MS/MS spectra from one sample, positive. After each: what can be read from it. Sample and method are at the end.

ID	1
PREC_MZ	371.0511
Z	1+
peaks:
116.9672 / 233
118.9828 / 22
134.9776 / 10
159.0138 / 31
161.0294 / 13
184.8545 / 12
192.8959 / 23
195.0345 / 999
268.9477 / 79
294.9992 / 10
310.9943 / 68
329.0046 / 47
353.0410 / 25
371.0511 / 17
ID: Reads as metal adduct ion. Elutes at 1227 s.

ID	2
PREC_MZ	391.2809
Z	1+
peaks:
95.0849 / 43 <C7H11+>
119.0849 / 37 <C9H11+>
121.1001 / 55 <C9H13+>
123.1160 / 44 <C9H15+>
131.0847 / 43 <C10H11+>
135.1158 / 36 <C10H15+>
147.1158 / 45 <C11H15+>
148.9891 / 219
149.0221 / 487 <C8H5O3+>
149.1312 / 38 <C11H17+>
159.1151 / 37 <C12H15+>
161.1315 / 56 <C12H17+>
166.9995 / 233
167.0311 / 37
173.1310 / 59 <C13H17+>
175.1462 / 51 <C13H19+>
181.0246 / 103
187.1466 / 57 <C14H19+>
189.1618 / 38 <C14H21+>
199.1464 / 43 <C15H19+ (C9H20O4 lost)>
201.1621 / 103 <C15H21+ (C9H18O4 lost)>
203.1779 / 48 <C15H23+ (C9H16O4 lost)>
215.1773 / 55 <C16H23+ (C8H16O4 lost)>
281.2240 / 179 <C21H29+ (C3H10O4 lost)>
299.2345 / 499 <C21H31O+ (C3H8O3 lost)>
317.2451 / 108 <C21H33O2+ (C3H6O2 lost)>
373.2715 / 43 <C24H37O3+ (H2O lost)>
391.2812 / 999 <C24H39O4+ precursor>
ID: Tentatively the lipid MG 21:5 (C24H38O4, [M+H]+). Elutes at 1204 s.

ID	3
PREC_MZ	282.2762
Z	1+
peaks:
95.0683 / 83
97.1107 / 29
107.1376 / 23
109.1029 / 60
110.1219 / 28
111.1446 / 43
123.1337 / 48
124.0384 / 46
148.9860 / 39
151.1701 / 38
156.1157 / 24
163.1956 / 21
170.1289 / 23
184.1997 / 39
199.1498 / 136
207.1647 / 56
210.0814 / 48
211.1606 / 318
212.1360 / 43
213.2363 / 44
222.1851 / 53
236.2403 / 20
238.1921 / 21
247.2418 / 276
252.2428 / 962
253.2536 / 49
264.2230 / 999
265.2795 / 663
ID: Tentative composition C18H36NO+. Much of the strong signal is not assigned to this ion. Elutes at 1158 s.

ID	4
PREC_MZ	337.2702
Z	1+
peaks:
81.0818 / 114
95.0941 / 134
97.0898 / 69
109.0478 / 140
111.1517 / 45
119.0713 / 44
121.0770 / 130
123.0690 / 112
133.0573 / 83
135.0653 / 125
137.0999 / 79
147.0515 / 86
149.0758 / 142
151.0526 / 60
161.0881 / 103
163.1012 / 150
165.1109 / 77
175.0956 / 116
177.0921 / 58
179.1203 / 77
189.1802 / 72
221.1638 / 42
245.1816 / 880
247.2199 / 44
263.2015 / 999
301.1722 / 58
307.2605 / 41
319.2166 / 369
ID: The ion is C21H37O3+. This scan alone may not settle the call. Much of the strong signal is not assigned to this ion. Elutes at 1267 s.

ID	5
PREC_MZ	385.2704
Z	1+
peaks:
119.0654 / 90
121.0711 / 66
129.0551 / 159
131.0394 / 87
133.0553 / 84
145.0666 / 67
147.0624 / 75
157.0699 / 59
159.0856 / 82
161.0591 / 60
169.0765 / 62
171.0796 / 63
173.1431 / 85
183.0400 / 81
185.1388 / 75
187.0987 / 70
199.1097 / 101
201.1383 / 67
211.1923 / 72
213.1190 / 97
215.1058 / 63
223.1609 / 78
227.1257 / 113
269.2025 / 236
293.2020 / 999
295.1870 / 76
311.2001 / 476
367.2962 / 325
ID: The ion is C25H37O3+. This scan alone may not settle the call. Much of the strong signal is not assigned to this ion. Elutes at 1212 s.

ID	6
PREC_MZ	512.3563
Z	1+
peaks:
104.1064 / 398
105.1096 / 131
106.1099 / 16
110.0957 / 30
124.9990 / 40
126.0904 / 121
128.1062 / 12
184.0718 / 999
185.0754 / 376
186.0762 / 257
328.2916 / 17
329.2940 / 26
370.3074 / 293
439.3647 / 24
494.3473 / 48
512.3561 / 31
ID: Fragments with one fitting formula: 126.0904 C7H12NO+, 104.1064 C5H14NO+. Commonly read as 104.1064 (choline), though other structures fit. Formula: undetermined. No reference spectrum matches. Elutes at 1268 s.

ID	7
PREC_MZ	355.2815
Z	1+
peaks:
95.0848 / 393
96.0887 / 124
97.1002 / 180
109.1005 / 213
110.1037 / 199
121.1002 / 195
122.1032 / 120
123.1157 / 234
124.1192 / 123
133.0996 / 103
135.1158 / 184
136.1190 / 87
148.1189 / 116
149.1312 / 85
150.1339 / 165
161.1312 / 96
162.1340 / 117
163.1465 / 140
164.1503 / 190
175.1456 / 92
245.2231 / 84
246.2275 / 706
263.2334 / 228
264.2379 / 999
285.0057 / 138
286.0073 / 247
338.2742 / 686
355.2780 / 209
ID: Tentative composition C21H39O4+. Much of the strong signal is not assigned to this ion. Elutes at 1273 s.

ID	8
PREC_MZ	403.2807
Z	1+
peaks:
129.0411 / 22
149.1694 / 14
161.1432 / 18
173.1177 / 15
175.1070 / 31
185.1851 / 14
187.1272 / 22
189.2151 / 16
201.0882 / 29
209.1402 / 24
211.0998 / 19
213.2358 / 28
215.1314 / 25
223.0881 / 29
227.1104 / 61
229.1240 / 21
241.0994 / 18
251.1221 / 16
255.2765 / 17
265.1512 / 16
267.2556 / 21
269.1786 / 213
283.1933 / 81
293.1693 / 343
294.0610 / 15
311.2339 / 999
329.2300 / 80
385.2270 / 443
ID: C25H39O4+; most likely C25H38O4 as [M+H]+. No structure assigned. Much of the strong signal is not assigned to this ion. Elutes at 1217 s.

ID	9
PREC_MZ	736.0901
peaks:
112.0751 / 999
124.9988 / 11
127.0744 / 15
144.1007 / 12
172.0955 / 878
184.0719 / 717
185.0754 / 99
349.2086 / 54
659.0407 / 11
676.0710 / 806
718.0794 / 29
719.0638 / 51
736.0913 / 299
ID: Mass differences fit C2H4O2 to 676.0710. Fragments with one fitting formula: 172.0955 C8H14NO3+, 112.0751 C6H10NO+. Formula: undetermined. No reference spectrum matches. Elutes at 1236 s.

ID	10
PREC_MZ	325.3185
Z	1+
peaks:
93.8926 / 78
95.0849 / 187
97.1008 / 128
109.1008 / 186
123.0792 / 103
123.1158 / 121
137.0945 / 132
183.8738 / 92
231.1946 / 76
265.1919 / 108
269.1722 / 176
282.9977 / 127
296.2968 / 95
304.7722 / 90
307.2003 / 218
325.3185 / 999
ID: The ion is C20H41N2O+. This scan alone may not settle the call. Elutes at 1177 s.

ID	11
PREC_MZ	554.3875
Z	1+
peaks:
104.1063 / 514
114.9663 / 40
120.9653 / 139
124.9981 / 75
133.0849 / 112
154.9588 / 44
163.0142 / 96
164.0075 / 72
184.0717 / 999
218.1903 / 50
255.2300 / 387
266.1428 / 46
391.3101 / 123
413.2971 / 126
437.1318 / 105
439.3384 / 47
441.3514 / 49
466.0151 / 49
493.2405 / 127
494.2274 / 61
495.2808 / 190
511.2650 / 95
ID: Fragments with one fitting formula: 133.0849 C6H13O3+, 104.1063 C5H14NO+. Commonly read as 104.1063 (choline), though other structures fit. Formula: undetermined. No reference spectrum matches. Elutes at 1164 s.

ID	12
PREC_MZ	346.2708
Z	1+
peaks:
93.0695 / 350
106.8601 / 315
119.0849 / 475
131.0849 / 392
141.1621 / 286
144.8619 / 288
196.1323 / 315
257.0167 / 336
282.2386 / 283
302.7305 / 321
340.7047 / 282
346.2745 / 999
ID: C22H36NO2+; most likely C22H35NO2 as [M+H]+. No structure assigned. Elutes at 1141 s.

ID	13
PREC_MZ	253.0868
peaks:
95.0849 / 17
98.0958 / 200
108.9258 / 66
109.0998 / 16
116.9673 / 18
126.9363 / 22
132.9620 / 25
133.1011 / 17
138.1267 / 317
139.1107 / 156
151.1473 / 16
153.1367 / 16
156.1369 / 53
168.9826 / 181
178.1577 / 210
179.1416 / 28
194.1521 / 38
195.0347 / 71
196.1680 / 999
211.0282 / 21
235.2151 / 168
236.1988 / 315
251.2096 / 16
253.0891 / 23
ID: Fragments with one fitting formula: 139.1107 C9H15O+. Formula: undetermined. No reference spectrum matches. Elutes at 1241 s.

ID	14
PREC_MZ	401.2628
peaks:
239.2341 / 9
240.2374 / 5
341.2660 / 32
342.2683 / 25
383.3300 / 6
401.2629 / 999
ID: The ion is C23H38NaO4+. This ion alone may not settle the call. Elutes at 1260 s.

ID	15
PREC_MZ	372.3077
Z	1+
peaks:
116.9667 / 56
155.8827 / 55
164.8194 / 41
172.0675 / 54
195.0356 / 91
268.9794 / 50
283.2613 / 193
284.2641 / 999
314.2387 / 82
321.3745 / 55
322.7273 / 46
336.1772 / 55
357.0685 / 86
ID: The ion is C21H42NO4+. Much of the strong signal is not assigned to this ion. Elutes at 1274 s.

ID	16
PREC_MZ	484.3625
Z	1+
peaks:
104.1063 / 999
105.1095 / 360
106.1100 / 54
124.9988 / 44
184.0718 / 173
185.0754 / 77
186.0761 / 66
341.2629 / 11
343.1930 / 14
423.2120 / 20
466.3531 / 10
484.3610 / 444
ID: Tentatively the lipid LPC O-16:0 (C24H52NO6P, [M+H]+). What was isolated is the M+2 isotope of that ion. Elutes at 1261 s.

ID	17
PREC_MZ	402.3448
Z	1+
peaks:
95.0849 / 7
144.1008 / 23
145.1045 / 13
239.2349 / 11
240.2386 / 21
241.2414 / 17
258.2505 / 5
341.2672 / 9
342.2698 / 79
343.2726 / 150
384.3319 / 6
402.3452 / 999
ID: Mass differences fit C3H9N to 343.2726. Fragments with one fitting formula: 144.1008 C7H14NO2+. Formula: undetermined. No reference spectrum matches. Elutes at 1152 s.

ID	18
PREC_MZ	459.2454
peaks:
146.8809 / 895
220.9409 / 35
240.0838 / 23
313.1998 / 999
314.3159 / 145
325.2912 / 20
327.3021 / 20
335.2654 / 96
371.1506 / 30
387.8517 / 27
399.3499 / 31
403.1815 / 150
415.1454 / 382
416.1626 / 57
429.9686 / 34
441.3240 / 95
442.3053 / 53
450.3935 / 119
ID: Tentative composition C21H41NaO7P+. This scan alone may not settle the call. Elutes at 1116 s.

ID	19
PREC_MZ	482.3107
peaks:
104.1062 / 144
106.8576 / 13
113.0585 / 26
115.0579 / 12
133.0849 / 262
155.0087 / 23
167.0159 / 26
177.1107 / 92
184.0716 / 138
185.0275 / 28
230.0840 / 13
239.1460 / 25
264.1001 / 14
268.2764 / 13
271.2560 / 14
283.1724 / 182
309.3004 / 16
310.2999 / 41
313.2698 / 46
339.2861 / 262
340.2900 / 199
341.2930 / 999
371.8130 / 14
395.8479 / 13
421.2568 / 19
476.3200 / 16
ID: Mass differences fit C2H8NO4P to 341.2930. Fragments with one fitting formula: 133.0849 C6H13O3+, 104.1062 C5H14NO+. Commonly read as 133.0849 (polyethylene glycol unit), though other structures fit. Formula: undetermined. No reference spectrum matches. Elutes at 1200 s.

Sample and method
Source: Mus musculus
Strain: C57BL/6J
Material: lung
Method: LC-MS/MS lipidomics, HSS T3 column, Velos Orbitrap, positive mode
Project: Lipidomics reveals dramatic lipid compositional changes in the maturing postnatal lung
